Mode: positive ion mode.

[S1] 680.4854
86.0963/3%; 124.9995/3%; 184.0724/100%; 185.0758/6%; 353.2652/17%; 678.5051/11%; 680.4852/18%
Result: Ion C35H71NO9P+, likely [M+H]+ of C35H70NO9P; structure open. Estimated probability 0.71. Retention time: 14.0 min.
Assigned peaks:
- 680.4852 C35H71NO9P+ precursor
- 184.0724 C5H15NO4P+

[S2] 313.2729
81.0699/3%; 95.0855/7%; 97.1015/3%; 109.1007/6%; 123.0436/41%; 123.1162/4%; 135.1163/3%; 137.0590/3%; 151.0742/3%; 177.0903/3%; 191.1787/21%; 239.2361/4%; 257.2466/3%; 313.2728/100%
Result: Tentative composition C19H37O3+. Retention time: 14.0 min.

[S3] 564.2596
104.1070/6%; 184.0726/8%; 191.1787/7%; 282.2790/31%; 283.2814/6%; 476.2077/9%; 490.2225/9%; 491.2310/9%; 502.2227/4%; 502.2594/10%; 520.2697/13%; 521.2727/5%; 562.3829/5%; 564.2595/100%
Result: Losses from the precursor: CO2 to 520.2697. Fragments with one fitting formula: 104.1070 C5H14NO+. Formula candidates: C32H38NO8+, score 0.29. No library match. Retention time: 14.1 min.

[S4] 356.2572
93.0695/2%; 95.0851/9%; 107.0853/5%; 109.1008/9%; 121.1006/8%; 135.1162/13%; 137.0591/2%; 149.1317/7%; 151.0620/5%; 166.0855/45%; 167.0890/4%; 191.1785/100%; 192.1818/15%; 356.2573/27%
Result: Ion C23H34NO2+, likely [M+H]+ of C23H33NO2; structure open. Estimated probability 0.84. Retention time: 14.3 min.
Ranked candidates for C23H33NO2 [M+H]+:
- 0.09 CC1=CCCC2C1(C)CCC(C)C2(C)CC1=CC(=O)C(N(C)C)=CC1=O
- 0.08 CC1=CCCC2C1(C)CCC(C)C2(C)CC1=CC(=O)C=C(N(C)C)C1=O
- 0.04 CCNC1=CC(=O)C=C(CC2(C)C(C)CCC3(C)C(C)=CCCC32)C1=O
- 0.04 CCNC1=CC(=O)C(CC2(C)C(C)CCC3(C)C(C)=CCCC32)=CC1=O
- 0.75 none of these
Assigned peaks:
- 356.2573 C23H34NO2+ precursor
- 166.0855 C9H12NO2+ (loss of C14H22)
- 149.1317 C11H17+
- 135.1162 C10H15+
- 121.1006 C9H13+
- 109.1008 C8H13+
- 107.0853 C8H11+
- 95.0851 C7H11+

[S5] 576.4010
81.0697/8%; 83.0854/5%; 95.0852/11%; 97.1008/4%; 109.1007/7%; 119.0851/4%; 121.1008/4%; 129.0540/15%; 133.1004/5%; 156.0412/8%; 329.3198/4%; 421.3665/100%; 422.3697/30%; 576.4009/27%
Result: Tentative composition C30H59NO7P+. Estimated probability 0.61. Retention time: 14.7 min.
Assigned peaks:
- 576.4009 C30H59NO7P+ precursor
- 421.3665 C27H49O3+ (loss of C3H10NO4P)
- 329.3198 C24H41+
- 156.0412 C3H11NO4P+
- 133.1004 C10H13+
- 129.0540 C6H9O3+
- 121.1008 C9H13+
- 119.0851 C9H11+
- 109.1007 C8H13+
- 97.1008 C7H13+
- 95.0852 C7H11+
- 83.0854 C6H11+
- 81.0697 C6H9+

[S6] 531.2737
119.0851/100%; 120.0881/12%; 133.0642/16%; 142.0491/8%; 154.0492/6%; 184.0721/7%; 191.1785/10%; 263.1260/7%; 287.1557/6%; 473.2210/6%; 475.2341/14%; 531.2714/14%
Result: Tentative composition C33H39O6+. This ion alone may not settle the call. Estimated probability 0.78. Retention time: 14.8 min.
Assigned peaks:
- 531.2714 C33H39O6+ precursor
- 263.1260 C15H19O4+
- 133.0642 C9H9O+
- 119.0851 C9H11+

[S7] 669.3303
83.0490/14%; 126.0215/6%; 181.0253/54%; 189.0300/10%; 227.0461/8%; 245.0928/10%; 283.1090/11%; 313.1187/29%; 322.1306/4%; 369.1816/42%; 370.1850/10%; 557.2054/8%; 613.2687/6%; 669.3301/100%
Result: Tentative composition C34H55O9P2+. This ion alone may not settle the call. Estimated probability 0.77. Retention time: 14.8 min.
Assigned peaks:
- 669.3301 C34H55O9P2+ precursor
- 613.2687 C30H47O9P2+ (loss of C4H8)
- 557.2054 C26H39O9P2+ (loss of C8H16)
- 369.1816 C19H30O5P+
- 313.1187 C15H22O5P+
- 283.1090 C14H20O4P+
- 245.0928 C11H18O4P+
- 227.0461 C10H12O4P+
- 189.0300 C7H10O4P+
- 181.0253 C5H10O5P+
- 83.0490 C5H7O+

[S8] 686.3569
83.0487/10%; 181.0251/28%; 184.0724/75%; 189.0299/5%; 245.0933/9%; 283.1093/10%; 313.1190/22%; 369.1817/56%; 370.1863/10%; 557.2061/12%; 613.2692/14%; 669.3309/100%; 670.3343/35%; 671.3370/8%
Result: Tentative composition C34H58NO9P2+. Estimated probability 0.80. Retention time: 14.8 min.
Assigned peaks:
- 669.3309 C34H55O9P2+ (loss of NH3)
- 613.2692 C30H47O9P2+ (loss of C4H11N)
- 557.2061 C26H39O9P2+ (loss of C8H19N)
- 313.1190 C15H22O5P+
- 245.0933 C11H18O4P+
- 189.0299 C7H10O4P+
- 184.0724 C5H15NO4P+
- 181.0251 C5H10O5P+
- 83.0487 C5H7O+

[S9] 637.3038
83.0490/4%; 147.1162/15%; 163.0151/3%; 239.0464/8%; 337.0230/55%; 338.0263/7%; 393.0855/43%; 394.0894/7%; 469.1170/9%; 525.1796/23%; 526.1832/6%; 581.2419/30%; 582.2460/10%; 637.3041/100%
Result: Tentative composition C33H51O8P2+. Estimated probability 0.58. Retention time: 15.0 min.
Ranked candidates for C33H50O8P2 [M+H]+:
- 0.47 CC(C)(C)c1ccc(OP2(=O)OCC3(CO2)COP(=O)(Oc2ccc(C(C)(C)C)cc2C(C)(C)C)OC3)c(C(C)(C)C)c1
- 0.53 none of these
Assigned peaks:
- 637.3041 C33H51O8P2+ precursor
- 581.2419 C29H43O8P2+ (loss of C4H8)
- 525.1796 C25H35O8P2+ (loss of C8H16)
- 469.1170 C21H27O8P2+ (loss of C12H24)
- 393.0855 C15H23O8P2+
- 337.0230 C11H15O8P2+
- 239.0464 C11H12O4P+
- 163.0151 C5H8O4P+
- 147.1162 C11H15+
- 83.0490 C5H7O+

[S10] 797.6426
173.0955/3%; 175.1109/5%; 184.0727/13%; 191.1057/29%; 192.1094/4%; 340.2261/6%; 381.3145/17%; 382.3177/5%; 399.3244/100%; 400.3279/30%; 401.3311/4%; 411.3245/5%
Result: Tentative composition C54H85O4+. This ion alone may not settle the call. Estimated probability 0.86. Retention time: 15.1 min.
Assigned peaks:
- 411.3245 C28H43O2+
- 399.3244 C27H43O2+
- 381.3145 C27H41O+
- 191.1057 C12H15O2+
- 184.0727 C9H12O4+•
- 175.1109 C12H15O+

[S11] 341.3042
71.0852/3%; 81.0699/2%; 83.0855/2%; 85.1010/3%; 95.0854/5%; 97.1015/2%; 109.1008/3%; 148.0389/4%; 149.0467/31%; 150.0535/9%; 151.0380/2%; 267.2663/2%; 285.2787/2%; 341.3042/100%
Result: The ion is C21H41O3+. Retention time: 15.3 min.

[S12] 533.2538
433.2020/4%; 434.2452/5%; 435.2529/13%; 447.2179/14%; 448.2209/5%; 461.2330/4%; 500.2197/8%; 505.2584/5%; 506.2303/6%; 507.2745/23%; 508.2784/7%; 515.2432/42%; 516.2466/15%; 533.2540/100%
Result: Tentative composition C33H33N4O3+. This scan alone may not settle the call. Estimated probability 0.70. Retention time: 15.3 min.
Assigned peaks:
- 533.2540 C33H33N4O3+ precursor
- 515.2432 C33H31N4O2+ (loss of H2O)
- 506.2303 C31H30N4O3+•
- 505.2584 C32H33N4O2+ (loss of CO)
- 500.2197 C32H28N4O2+•
- 461.2330 C30H29N4O+ (loss of C3H4O2)
- 447.2179 C29H27N4O+ (loss of C4H6O2)
- 435.2529 C29H31N4+ (loss of C4H2O3)
- 434.2452 C31H32NO+ (loss of C2HN3O2)
- 433.2020 C28H25N4O+ (loss of C5H8O2)

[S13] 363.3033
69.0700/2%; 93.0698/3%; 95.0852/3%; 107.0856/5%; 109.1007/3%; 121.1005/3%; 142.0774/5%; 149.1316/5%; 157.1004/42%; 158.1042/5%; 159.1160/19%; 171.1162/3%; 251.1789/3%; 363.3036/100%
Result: Tentative composition C27H39+. Estimated probability 0.87. Retention time: 15.4 min.
Assigned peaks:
- 363.3036 C27H39+ precursor
- 251.1789 C19H23+ (loss of C8H16)
- 171.1162 C13H15+ (loss of C14H24)
- 159.1160 C12H15+
- 157.1004 C12H13+
- 149.1316 C11H17+
- 142.0774 C11H10+•
- 121.1005 C9H13+
- 109.1007 C8H13+
- 107.0856 C8H11+
- 95.0852 C7H11+
- 93.0698 C7H9+
- 69.0700 C5H9+

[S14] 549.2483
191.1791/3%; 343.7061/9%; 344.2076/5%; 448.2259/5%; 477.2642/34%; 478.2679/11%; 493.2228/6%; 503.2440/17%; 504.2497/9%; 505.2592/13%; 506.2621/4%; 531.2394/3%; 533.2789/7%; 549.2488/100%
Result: Ion C33H33N4O4+, likely [M+H]+ of C33H32N4O4; structure open. Estimated probability 0.78. Retention time: 15.4 min.
Ranked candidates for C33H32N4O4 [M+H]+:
- 0.10 C=Cc1c(C)c2cc3nc4c5c6nc(cc7[nH]c(cc1[nH]2)c(C)c7CC)C(C)=C6C(=O)OC5(O)C(=O)CCC4C3C
- 0.09 C=CC1=C(C)c2cc3[nH]c(c4c5[nH]c(cc6nc(cc1n2)C(C)=C6CC)c(C)c5C(=O)OC4=O)C(CCC=O)C3C (in silico)
- 0.81 none of these
Assigned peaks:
- 549.2488 C33H33N4O4+ precursor
- 531.2394 C33H31N4O3+ (loss of H2O)
- 505.2592 C32H33N4O2+ (loss of CO2)
- 504.2497 C32H32N4O2+•
- 503.2440 C32H31N4O2+ (loss of CH2O2)
- 493.2228 C30H29N4O3+ (loss of C3H4O)
- 477.2642 C31H33N4O+ (loss of C2O3)

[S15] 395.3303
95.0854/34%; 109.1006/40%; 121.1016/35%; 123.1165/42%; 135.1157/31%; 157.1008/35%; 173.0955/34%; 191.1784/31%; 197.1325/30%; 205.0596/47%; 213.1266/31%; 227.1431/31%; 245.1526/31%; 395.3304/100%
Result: Tentative composition C28H43O+. Likely class: Steroids and steroid derivatives. Estimated probability 0.61. Retention time: 15.6 min.
Ranked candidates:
- 0.16 CC(C)=C(C)C=CC(C)C1CCC2C3=CC=C4CC(O)CCC4(C)C3CCC21C as [M+H]+
- 0.11 1alpha-hydroxyvitamin D2, C=C1C(=CC=C2CCCC3(C)C2CCC3C(C)C=CC(C)C(C)C)CC(O)CC1O as [M+H-H2O]+
- 0.06 ergosta-5,7,22,24(28)-tetraen-3beta-ol, C=C(C=CC(C)C1CCC2C3=CC=C4CC(O)CCC4(C)C3CCC21C)C(C)C as [M+H]+
- 0.06 CC=C(C)CC=CC(C)C1CCC2C3=CC=C4CC(O)CCC4(C)C3CCC21C as [M+H]+
- 0.03 CC(CCC1(C(C)C)CO1)C1CCC2C3C(O)C=C4CC(O)CCC4(C)C3CCC12C as [M+H-2H2O]+
- 0.58 none of these
Assigned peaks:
- 395.3304 C28H43O+ precursor
- 227.1431 C16H19O+ (loss of C12H24)
- 213.1266 C15H17O+ (loss of C13H26)
- 197.1325 C15H17+ (loss of C13H26O)
- 173.0955 C12H13O+
- 157.1008 C12H13+
- 135.1157 C10H15+
- 123.1165 C9H15+
- 121.1016 C9H13+
- 109.1006 C8H13+
- 95.0854 C7H11+

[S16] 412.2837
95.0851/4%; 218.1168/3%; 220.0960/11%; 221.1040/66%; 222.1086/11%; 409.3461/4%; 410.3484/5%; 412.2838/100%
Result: Tentative composition C26H38NO3+. Estimated probability 0.60. Retention time: 16.0 min.
Ranked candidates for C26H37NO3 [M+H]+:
- 0.14 C=C1CCCC2C1(C)CCC(C)C2(C)CC1=C(O)C(N2CCCCC2)=CC(=O)C1=O (in silico)
- 0.86 none of these
Assigned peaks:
- 412.2838 C26H38NO3+ precursor
- 221.1040 C12H15NO3+•
- 220.0960 C12H14NO3+ (loss of C14H24)
- 218.1168 C13H16NO2+ (loss of C13H22O)
- 95.0851 C7H11+

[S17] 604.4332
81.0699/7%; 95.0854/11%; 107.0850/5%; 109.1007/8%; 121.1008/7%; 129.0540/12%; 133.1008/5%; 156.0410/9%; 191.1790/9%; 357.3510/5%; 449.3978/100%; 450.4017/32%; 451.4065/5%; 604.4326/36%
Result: Tentative composition C32H63NO7P+. Likely class: Glycerophospholipids. Estimated probability 0.84. Retention time: 16.0 min.
Assigned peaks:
- 604.4326 C32H63NO7P+ precursor
- 449.3978 C29H53O3+ (loss of C3H10NO4P)
- 357.3510 C26H45+
- 156.0410 C3H11NO4P+
- 133.1008 C10H13+
- 129.0540 C6H9O3+
- 121.1008 C9H13+
- 109.1007 C8H13+
- 107.0850 C8H11+
- 95.0854 C7H11+
- 81.0699 C6H9+

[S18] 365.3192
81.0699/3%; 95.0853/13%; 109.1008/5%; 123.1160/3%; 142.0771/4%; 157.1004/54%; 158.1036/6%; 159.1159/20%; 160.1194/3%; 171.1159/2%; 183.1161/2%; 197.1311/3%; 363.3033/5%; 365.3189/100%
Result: Tentative composition C27H41+. Estimated probability 0.78. Retention time: 16.1 min.
Assigned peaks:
- 365.3189 C27H41+ precursor
- 197.1311 C15H17+ (loss of C12H24)
- 183.1161 C14H15+ (loss of C13H26)
- 159.1159 C12H15+
- 157.1004 C12H13+
- 123.1160 C9H15+
- 109.1008 C8H13+
- 95.0853 C7H11+
- 81.0699 C6H9+

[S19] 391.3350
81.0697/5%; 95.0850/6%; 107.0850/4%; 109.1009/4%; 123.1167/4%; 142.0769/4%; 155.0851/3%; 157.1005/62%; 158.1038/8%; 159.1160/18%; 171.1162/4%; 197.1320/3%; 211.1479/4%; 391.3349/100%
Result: Tentative composition C29H43+. This ion alone may not settle the call. Estimated probability 0.74. Retention time: 16.2 min.
Assigned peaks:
- 391.3349 C29H43+ precursor
- 211.1479 C16H19+ (loss of C13H24)
- 197.1320 C15H17+ (loss of C14H26)
- 171.1162 C13H15+
- 159.1160 C12H15+
- 157.1005 C12H13+
- 155.0851 C12H11+
- 123.1167 C9H15+
- 109.1009 C8H13+
- 107.0850 C8H11+
- 95.0850 C7H11+
- 81.0697 C6H9+

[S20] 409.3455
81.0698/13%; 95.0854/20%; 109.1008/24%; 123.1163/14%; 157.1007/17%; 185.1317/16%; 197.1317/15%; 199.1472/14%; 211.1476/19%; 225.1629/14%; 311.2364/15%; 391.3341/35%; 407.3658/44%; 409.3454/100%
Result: The ion is C29H45O+. Estimated probability 0.97. Retention time: 16.2 min.
Assigned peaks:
- 409.3454 C29H45O+ precursor
- 391.3341 C29H43+ (loss of H2O)
- 311.2364 C22H31O+ (loss of C7H14)
- 225.1629 C17H21+ (loss of C12H24O)
- 211.1476 C16H19+ (loss of C13H26O)
- 199.1472 C15H19+
- 197.1317 C15H17+
- 185.1317 C14H17+
- 157.1007 C12H13+
- 123.1163 C9H15+
- 109.1008 C8H13+
- 95.0854 C7H11+
- 81.0698 C6H9+

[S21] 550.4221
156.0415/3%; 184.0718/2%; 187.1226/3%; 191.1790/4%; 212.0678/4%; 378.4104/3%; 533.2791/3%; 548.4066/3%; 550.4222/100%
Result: Tentative composition C29H61NO6P+. Estimated probability 0.54. Retention time: 16.3 min.
Assigned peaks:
- 550.4222 C29H61NO6P+ precursor
- 378.4104 C26H52N+ (loss of C3H9O6P)
- 212.0678 C6H15NO5P+
- 184.0718 C5H15NO4P+
- 156.0415 C3H11NO4P+

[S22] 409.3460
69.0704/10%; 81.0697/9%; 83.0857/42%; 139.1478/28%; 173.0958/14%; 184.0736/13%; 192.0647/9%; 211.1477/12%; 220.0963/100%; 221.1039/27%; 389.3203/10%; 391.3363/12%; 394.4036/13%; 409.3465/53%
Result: The ion is C29H45O+. This scan alone may not settle the call. Retention time: 16.6 min.

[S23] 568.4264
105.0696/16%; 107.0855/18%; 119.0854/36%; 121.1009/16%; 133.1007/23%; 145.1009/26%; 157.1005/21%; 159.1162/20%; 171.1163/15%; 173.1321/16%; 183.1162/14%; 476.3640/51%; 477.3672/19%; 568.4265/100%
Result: Fragments with one fitting formula: 173.1321 C13H17+, 171.1163 C13H15+, 159.1162 C12H15+, 145.1009 C11H13+, 133.1007 C10H13+, 121.1009 C9H13+, 119.0854 C9H11+, 107.0855 C8H11+, 105.0696 C8H9+. Formula candidates: C36H59NO2P+, score 0.09. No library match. Retention time: 16.6 min.

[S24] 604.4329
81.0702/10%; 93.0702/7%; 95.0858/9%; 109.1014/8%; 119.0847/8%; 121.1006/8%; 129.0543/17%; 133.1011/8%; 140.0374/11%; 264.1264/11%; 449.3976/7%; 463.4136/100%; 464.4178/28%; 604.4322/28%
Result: Tentative composition C32H63NO7P+. Likely class: Glycerophospholipids. Estimated probability 0.86. Retention time: 16.7 min.
Assigned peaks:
- 604.4322 C32H63NO7P+ precursor
- 463.4136 C30H55O3+ (loss of C2H8NO4P)
- 449.3976 C29H53O3+ (loss of C3H10NO4P)
- 133.1011 C10H13+
- 129.0543 C6H9O3+
- 121.1006 C9H13+
- 119.0847 C9H11+
- 109.1014 C8H13+
- 95.0858 C7H11+
- 93.0702 C7H9+
- 81.0702 C6H9+

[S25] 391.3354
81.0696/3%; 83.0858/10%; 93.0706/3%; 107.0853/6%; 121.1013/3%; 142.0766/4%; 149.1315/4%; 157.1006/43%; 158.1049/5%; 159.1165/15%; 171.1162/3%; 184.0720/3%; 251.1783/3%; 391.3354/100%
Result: Tentative composition C29H43+. This ion alone may not settle the call. Estimated probability 0.67. Retention time: 16.8 min.
Assigned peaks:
- 391.3354 C29H43+ precursor
- 251.1783 C19H23+ (loss of C10H20)
- 171.1162 C13H15+
- 159.1165 C12H15+
- 157.1006 C12H13+
- 149.1315 C11H17+
- 121.1013 C9H13+
- 107.0853 C8H11+
- 93.0706 C7H9+
- 83.0858 C6H11+
- 81.0696 C6H9+

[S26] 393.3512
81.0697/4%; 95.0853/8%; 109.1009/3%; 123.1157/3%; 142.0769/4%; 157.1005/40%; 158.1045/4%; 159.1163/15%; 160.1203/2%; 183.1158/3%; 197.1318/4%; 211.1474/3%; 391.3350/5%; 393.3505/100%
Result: Tentative composition C29H45+. This scan alone may not settle the call. Estimated probability 0.89. Retention time: 17.1 min.
Assigned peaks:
- 393.3505 C29H45+ precursor
- 211.1474 C16H19+ (loss of C13H26)
- 197.1318 C15H17+ (loss of C14H28)
- 183.1158 C14H15+
- 159.1163 C12H15+
- 157.1005 C12H13+
- 123.1157 C9H15+
- 109.1009 C8H13+
- 95.0853 C7H11+
- 81.0697 C6H9+

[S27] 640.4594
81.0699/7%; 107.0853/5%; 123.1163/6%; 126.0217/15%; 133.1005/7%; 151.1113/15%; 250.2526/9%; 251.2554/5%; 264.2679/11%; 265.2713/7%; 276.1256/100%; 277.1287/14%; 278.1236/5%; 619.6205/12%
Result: Fragments with one fitting formula: 123.1163 C9H15+, 81.0699 C6H9+. Formula: undetermined. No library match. Retention time: 17.2 min.

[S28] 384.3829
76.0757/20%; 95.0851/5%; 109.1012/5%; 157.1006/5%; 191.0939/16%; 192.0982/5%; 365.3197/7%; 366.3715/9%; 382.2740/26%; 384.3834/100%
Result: Tentative composition C24H50NO2+. Retention time: 17.2 min.

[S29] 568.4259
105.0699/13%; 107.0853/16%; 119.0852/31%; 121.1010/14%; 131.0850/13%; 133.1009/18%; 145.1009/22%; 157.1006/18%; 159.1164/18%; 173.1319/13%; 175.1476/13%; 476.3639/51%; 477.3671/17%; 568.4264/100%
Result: Fragments with one fitting formula: 159.1164 C12H15+, 157.1006 C12H13+, 145.1009 C11H13+, 133.1009 C10H13+, 131.0850 C10H11+, 121.1010 C9H13+, 119.0852 C9H11+, 107.0853 C8H11+, 105.0699 C8H9+. Formula: undetermined. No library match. Retention time: 17.4 min.

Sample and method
Sample origin: Smenospongia (sponge)
Sample metadata: material: frozen sponge tissue; extract: dichloromethane-methanol (1:1); setting: Florida Keys; method: C18 reversed phase, positive ESI, Bruker ImpactII Qq-TOF
Study: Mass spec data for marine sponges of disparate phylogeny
